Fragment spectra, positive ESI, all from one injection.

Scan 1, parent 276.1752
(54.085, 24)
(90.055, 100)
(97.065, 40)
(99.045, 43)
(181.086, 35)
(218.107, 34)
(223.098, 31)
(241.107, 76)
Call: Likely metal adduct ion. RT 0.9 min.

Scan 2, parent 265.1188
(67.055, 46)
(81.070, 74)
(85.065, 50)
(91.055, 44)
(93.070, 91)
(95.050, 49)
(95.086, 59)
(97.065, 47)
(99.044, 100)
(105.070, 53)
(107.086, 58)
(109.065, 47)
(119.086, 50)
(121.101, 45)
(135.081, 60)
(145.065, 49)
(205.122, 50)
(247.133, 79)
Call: Likely Phenylacetylglutamine, NC(=O)CCC(NC(=O)Cc1ccccc1)C(=O)O (C13H16N2O4, [M+H]+). Class: Carboxylic acids and derivatives. This scan alone may not settle the call. RT 0.9 min.
Ranked candidates for C13H16N2O4 [M+H]+: 0.75 Phenylacetylglutamine, NC(=O)CCC(NC(=O)Cc1ccccc1)C(=O)O | 0.03 NC(=O)CCC(NC(=O)C=CC1C=CC=C1)C(=O)O (in silico) | 0.22 not listed
Assigned peaks: 67.055 = C5H7+ | 81.070 = C6H9+ | 85.065 = C5H9O+ | 91.055 = C7H7+ benzyl/tropylium | 93.070 = C7H9+ (piece *Cc1ccccc1) | 95.050 = C6H7O+ | 95.086 = C7H11+ | 97.065 = C6H9O+ | 99.044 = C5H7O2+ | 105.070 = C8H9+ | 107.086 = C8H11+ | 109.065 = C7H9O+ | 119.086 = C9H11+ | 121.101 = C9H13+ | 135.081 = C9H11O+ | 145.065 = C10H9O+

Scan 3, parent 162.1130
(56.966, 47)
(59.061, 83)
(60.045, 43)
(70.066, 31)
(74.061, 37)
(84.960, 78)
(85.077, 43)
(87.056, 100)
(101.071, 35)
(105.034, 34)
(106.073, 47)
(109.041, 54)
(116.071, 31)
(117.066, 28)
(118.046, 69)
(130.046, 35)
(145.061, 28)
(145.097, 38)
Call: Ion formula probably C7H16NO3+. Much of the strong signal is not assigned to this ion. RT 0.9 min.

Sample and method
Source given for the study: chemicals
Mass spectrometer: Q Exactive Plus
Preparation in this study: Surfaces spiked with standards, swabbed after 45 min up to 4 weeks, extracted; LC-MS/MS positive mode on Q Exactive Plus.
Material: phenylacetyl L-glutamine
Time: 45 min
Setting: Floor surface
Dose: 100 uM
Title: Swabbing Project Massive Documents data
Repository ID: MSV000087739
